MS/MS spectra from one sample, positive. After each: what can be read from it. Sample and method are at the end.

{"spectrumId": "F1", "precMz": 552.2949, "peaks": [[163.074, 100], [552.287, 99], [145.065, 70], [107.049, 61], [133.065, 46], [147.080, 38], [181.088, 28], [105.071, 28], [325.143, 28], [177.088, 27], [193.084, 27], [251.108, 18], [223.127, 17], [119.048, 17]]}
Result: Formula: undetermined. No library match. It comes off at 8.7 min.

{"spectrumId": "F2", "precMz": 642.5154, "peaks": [[642.512, 100, "precursor"], [625.485, 41, "C33H69O10+ loss of NH3"], [361.328, 19], [89.060, 17, "C4H9O2+"], [133.087, 15, "C6H13O3+"], [360.325, 13], [318.279, 8, "C21H36NO+"], [177.113, 7, "C8H17O4+"], [319.282, 6, "C18H39O4+"], [415.251, 5, "C18H39O10+"], [607.473, 4, "C33H67O9+ loss of H2O + NH3"], [299.295, 4, "C19H39O2+"], [343.327, 4], [276.230, 4]]}
Result: C33H72NO10+; most likely C33H68O10 as [M+NH4]+. No structure assigned. A better scan would help confirm this. Confidence 0.76. It comes off at 8.9 min.
Chance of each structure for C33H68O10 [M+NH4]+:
  CCCCCCCCCCCCCCCOCCOCCOCCOCCOCCOCCOCCOCCOCCO: 29%
  CCCCCCCCCCCCCOCC(CC)OCCOCCOCCOCCOCCOCCOCCOCCO: 6%
  none of these: 65%

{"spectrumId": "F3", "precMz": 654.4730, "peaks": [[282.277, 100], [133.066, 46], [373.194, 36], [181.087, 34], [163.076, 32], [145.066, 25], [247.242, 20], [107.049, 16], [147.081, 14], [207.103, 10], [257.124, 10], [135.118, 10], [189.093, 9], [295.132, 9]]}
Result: By mass alone: 135.118 C10H15+. Formula: undetermined. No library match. It comes off at 8.8 min.

{"spectrumId": "F4", "precMz": 601.5037, "peaks": [[320.236, 100], [583.499, 43, "C36H68KN2O+ loss of H2O"], [329.261, 19], [471.215, 6], [311.260, 5]]}
Result: Tentative composition C36H70KN2O2+. This ion alone may not settle the call. Confidence 0.59. It comes off at 8.8 min.

{"spectrumId": "F5", "precMz": 589.5646, "peaks": [[282.278, 100, "C18H36NO+"], [291.268, 58, "C20H35O+"], [308.294, 55, "C20H38NO+"], [265.252, 20, "C18H33O+"], [273.259, 19, "C20H33+"], [247.241, 15], [109.102, 10, "C8H13+"], [95.086, 10, "C7H11+"], [135.117, 9, "C10H15+"], [83.087, 9, "C6H11+"], [81.071, 9, "C6H9+"], [97.102, 8, "C7H13+"], [123.116, 6, "C9H15+"], [137.132, 6, "C10H17+"]]}
Result: Tentative composition C38H73N2O2+. Confidence 0.71. It comes off at 9.0 min.

{"spectrumId": "F6", "precMz": 734.6375, "peaks": [[681.586, 100], [717.612, 57, "C44H81N2O5+ loss of NH3"], [663.575, 47], [384.322, 35, "C21H42N3O3+"], [417.346, 28, "C26H45N2O2+"], [401.348, 15], [399.334, 15], [372.322, 15, "C20H42N3O3+"], [382.310, 15], [699.587, 13], [400.314, 7], [453.334, 5, "C25H45N2O5+"], [717.569, 5], [699.626, 5]]}
Result: Tentative composition C44H84N3O5+. This ion alone may not settle the call. Confidence 0.62. It comes off at 8.9 min.

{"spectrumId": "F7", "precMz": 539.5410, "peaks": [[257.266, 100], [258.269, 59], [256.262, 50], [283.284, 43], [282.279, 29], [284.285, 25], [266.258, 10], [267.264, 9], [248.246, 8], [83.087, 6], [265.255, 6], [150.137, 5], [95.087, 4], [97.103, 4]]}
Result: Tentative composition C34H69N2O2+. Likely class: Fatty Acyls. What was isolated is the M+2 isotope of that ion. Confidence 0.88. It comes off at 8.8 min.

{"spectrumId": "F8", "precMz": 792.5711, "peaks": [[339.289, 100, "C21H39O3+"], [475.277, 28], [493.301, 17], [417.345, 6], [384.322, 5]]}
Result: Tentative composition C42H83NO10P+. It comes off at 8.9 min.

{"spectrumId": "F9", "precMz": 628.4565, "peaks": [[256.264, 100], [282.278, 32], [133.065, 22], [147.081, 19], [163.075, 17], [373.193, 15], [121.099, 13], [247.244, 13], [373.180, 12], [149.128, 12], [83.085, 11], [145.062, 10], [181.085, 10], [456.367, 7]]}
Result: By mass alone: 83.085 C6H11+. Formula: undetermined. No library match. It comes off at 8.7 min.

{"spectrumId": "F10", "precMz": 354.3367, "peaks": [[95.088, 100], [81.071, 77, "C6H9+"], [67.056, 72], [69.072, 67], [109.100, 60, "C8H13+"], [319.304, 60], [175.147, 59, "C13H19+"], [97.100, 55, "C7H13+"], [133.103, 50, "C10H13+"], [301.292, 42, "C22H37+ loss of 2 H2O + NH3"], [55.058, 40], [71.087, 39, "C5H11+"], [107.087, 39, "C8H11+"], [266.995, 37]]}
Result: Composition C22H44NO2+; not identified further. Confidence 1.00. It comes off at 8.7 min.

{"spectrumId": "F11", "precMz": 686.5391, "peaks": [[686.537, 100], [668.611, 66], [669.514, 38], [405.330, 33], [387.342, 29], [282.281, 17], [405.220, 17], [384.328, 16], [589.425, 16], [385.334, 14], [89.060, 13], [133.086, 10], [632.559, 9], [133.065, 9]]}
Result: Precursor loses NH3 to 669.514. By mass alone: 89.060 C4H9O2+. Formula: undetermined. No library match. It comes off at 8.9 min.

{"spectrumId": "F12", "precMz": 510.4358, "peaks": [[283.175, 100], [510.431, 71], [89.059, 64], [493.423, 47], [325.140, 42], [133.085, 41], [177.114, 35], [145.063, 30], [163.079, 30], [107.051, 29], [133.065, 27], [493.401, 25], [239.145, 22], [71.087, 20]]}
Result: By mass alone: 89.059 C4H9O2+. Formula: undetermined. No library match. It comes off at 9.0 min.

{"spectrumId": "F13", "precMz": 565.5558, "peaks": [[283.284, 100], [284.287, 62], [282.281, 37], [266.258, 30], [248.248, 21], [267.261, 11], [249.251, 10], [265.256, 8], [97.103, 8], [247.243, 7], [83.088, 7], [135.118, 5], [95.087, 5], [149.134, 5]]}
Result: Tentative composition C36H71N2O2+. What was isolated is the M+2 isotope of that ion. It comes off at 8.8 min.

{"spectrumId": "F14", "precMz": 638.5701, "peaks": [[282.280, 100, "C18H36NO+"], [265.252, 15, "C18H33O+"], [247.242, 12, "C18H31+"], [603.461, 8], [339.293, 7], [132.102, 6, "C6H14NO2+"]]}
Result: C39H76NO5+; most likely C39H75NO5 as [M+H]+. No structure assigned. Confidence 0.70. It comes off at 9.0 min.

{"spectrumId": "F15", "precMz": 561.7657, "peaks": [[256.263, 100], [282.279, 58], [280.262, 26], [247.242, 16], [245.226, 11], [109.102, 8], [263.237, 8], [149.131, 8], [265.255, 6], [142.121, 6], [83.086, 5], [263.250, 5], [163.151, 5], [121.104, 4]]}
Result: By mass alone: 109.102 C8H13+, 83.086 C6H11+. Formula: undetermined. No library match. It comes off at 8.8 min.

{"spectrumId": "F16", "precMz": 717.6104, "peaks": [[681.588, 100, "C44H77N2O3+ loss of 2 H2O"], [663.579, 50, "C44H75N2O2+ loss of 3 H2O"], [717.614, 49, "precursor"], [384.324, 35], [699.603, 27, "C44H79N2O4+ loss of H2O"], [417.347, 18, "C26H45N2O2+"], [401.351, 15], [382.304, 10], [372.325, 9, "C25H42NO+"], [400.318, 8], [399.337, 7, "C26H43N2O+"], [105.070, 5, "C8H9+"], [355.305, 5]]}
Result: C44H81N2O5+; most likely C44H80N2O5 as [M+H]+. No structure assigned. Confidence 0.73. It comes off at 8.8 min.

{"spectrumId": "F17", "precMz": 452.3943, "peaks": [[239.151, 100, "C10H23O6+"], [133.086, 63], [89.060, 51], [177.114, 23], [435.360, 19], [80.050, 18], [45.037, 16], [435.374, 11], [57.072, 8], [71.086, 7, "C5H11+"], [195.122, 7, "C8H19O5+"], [280.267, 6], [151.096, 6, "C6H15O4+"], [81.072, 5]]}
Result: [M+NH4]+ of C24H50O6; probably CCCCCCCCCCCCCCOCCOCCOCCOCCOCCO or a near isomer. Confidence 0.72. It comes off at 8.7 min.
Chance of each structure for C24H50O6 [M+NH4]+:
  CCCCCCCCCCCCCCOCCOCCOCCOCCOCCO: 72%
  none of these: 28%

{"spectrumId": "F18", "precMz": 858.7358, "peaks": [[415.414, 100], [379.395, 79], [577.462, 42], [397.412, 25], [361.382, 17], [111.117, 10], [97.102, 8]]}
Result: By mass alone: 111.117 C8H15+, 97.102 C7H13+. Formula: undetermined. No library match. It comes off at 8.9 min.

{"spectrumId": "F19", "precMz": 561.5330, "peaks": [[282.280, 100, "C18H36NO+"], [263.240, 55], [280.263, 48], [265.254, 23, "C18H33O+"], [280.280, 19], [149.021, 18], [161.136, 17], [247.242, 16], [245.231, 14], [205.090, 12], [156.145, 12], [97.102, 12, "C7H13+"], [81.071, 11, "C6H9+"], [545.249, 11]]}
Result: Tentative composition C34H70N2NaO2+. This ion alone may not settle the call. Confidence 0.69. It comes off at 8.9 min.

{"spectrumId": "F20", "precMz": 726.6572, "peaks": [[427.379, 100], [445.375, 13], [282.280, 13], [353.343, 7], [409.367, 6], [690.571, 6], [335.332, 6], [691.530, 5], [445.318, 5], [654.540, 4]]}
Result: Ranked ion formulas (unconfirmed): C44H88NO6+ 0.17. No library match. It comes off at 8.9 min.

{"spectrumId": "F21", "precMz": 390.3718, "peaks": [[390.372, 100, "precursor"], [133.065, 96, "C9H9O+"], [107.050, 72, "C7H7O+"], [130.159, 65, "C8H20N+"], [163.074, 49], [105.072, 35], [147.081, 34, "C10H11O+"], [373.192, 32], [121.064, 23, "C8H9O+"], [91.054, 22, "C7H7+"], [173.087, 22], [322.294, 18], [268.266, 16, "C17H34NO+"], [117.066, 14]]}
Result: C26H48NO+; most likely C26H47NO as [M+H]+. No structure assigned. Confidence 0.86. It comes off at 8.8 min.
Chance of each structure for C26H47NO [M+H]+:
  N-octyloctadeca-9,12,15-trienamide, CCC=CCC=CCC=CCCCCCCCC(=O)NCCCCCCCC: 23%
  CCC=CCC=CCC=CCCCCCCCC(=O)N(CCCC)CCCC (in silico): 4%
  none of these: 73%

{"spectrumId": "F22", "precMz": 612.5518, "peaks": [[282.278, 100, "C18H36NO+"], [265.252, 16, "C18H33O+"], [247.241, 16, "C18H31+"], [313.276, 9, "C19H37O3+"], [330.271, 8], [135.115, 4], [331.288, 4]]}
Result: Tentative composition C37H74NO5+. A better scan would help confirm this. Confidence 0.74. It comes off at 8.9 min.

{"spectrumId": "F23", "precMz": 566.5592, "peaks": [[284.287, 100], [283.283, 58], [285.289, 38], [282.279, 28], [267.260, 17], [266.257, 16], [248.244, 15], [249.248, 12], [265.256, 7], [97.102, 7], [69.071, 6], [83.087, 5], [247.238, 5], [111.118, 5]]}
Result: By mass alone: 97.102 C7H13+, 83.087 C6H11+, 69.071 C5H9+. Formula: undetermined. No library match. It comes off at 8.8 min.

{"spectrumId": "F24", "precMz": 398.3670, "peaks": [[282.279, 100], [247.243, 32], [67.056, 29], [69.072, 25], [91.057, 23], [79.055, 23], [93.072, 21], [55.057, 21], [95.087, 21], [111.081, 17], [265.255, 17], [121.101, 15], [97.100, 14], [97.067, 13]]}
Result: By mass alone: 97.100 C7H13+, 95.087 C7H11+, 93.072 C7H9+, 79.055 C6H7+, 69.072 C5H9+, 67.056 C5H7+. Ranked ion formulas (unconfirmed): C24H48NO3+ 0.34. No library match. It comes off at 8.8 min.

{"spectrumId": "F25", "precMz": 408.3680, "peaks": [[250.180, 100], [81.020, 37, "CH5O4+"], [391.334, 30], [221.175, 29, "C11H25O4+"], [89.061, 28], [133.066, 27], [181.087, 20], [147.079, 20], [94.028, 19], [178.121, 15], [192.133, 13], [391.357, 12], [107.049, 11, "C7H7O+"], [195.118, 11]]}
Result: Tentative composition C22H50NO5+. A better scan would help confirm this. Confidence 0.69. It comes off at 8.8 min.
Chance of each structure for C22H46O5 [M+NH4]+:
  2-[2-[2-(2-tetradecoxyethoxy)ethoxy]ethoxy]ethanol, CCCCCCCCCCCCCCOCCOCCOCCOCCO: 8%
  CCCCCCCCCCCCC(C)OCCOCCOCCOCCO (in silico): 3%
  none of these: 89%

{"spectrumId": "F26", "precMz": 386.3248, "peaks": [[95.086, 100, "C7H11+"], [81.072, 73, "C6H9+"], [93.066, 50], [107.084, 48, "C8H11+"], [83.085, 44, "C6H11+"], [91.057, 42], [67.056, 40], [109.103, 39, "C8H13+"], [228.192, 39], [175.145, 34], [193.157, 34, "C13H21O+"], [97.065, 31, "C6H9O+"], [211.170, 31, "C13H23O2+"], [173.131, 30]]}
Result: Tentative composition C22H44NO4+. Confidence 0.81. It comes off at 9.0 min.

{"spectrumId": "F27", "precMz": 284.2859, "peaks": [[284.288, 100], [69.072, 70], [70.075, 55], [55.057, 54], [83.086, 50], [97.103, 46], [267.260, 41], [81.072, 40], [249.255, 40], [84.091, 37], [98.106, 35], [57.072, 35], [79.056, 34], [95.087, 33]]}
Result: Precursor loses NH3 to 267.260. By mass alone: 83.086 C6H11+, 79.056 C6H7+. Formula: undetermined. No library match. It comes off at 8.8 min.

{"spectrumId": "F28", "precMz": 341.3534, "peaks": [[60.081, 100, "C3H10N+"], [283.281, 58], [97.101, 43, "C7H13+"], [69.068, 34], [83.088, 32], [128.109, 25], [100.075, 17, "C5H10NO+"], [43.058, 16], [57.071, 13, "C4H9+"], [93.067, 13], [86.059, 12, "C4H8NO+"], [81.074, 12], [163.147, 11, "C12H19+"], [55.055, 10, "C4H7+"]]}
Result: C21H45N2O+; most likely C21H45N2O as [M]+. No structure assigned. A better scan would help confirm this. Confidence 0.73. It comes off at 8.8 min.

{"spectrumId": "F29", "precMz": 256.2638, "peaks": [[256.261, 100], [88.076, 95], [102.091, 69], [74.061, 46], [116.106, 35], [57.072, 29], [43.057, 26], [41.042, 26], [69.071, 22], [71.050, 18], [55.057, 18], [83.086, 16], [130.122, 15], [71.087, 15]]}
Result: Ranked ion formulas (unconfirmed): C16H34NO+ 0.84. Top candidate: [M+H]+ of C16H33NO. Under C16H34NO+: assigned ions: 130.122 C7H16NO+, 116.106 C6H14NO+, 102.091 C5H12NO+, 88.076 C4H10NO+, 83.086 C6H11+, 74.061 C3H8NO+, 71.087 C5H11+, 71.050 C4H7O+, 69.071 C5H9+. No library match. It comes off at 8.7 min.

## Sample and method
Source given for the study: unidentified soil organisms
Acquired on: TripleTOF 5600
Sample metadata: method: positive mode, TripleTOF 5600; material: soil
Study: Nitrogen deposition soil samples
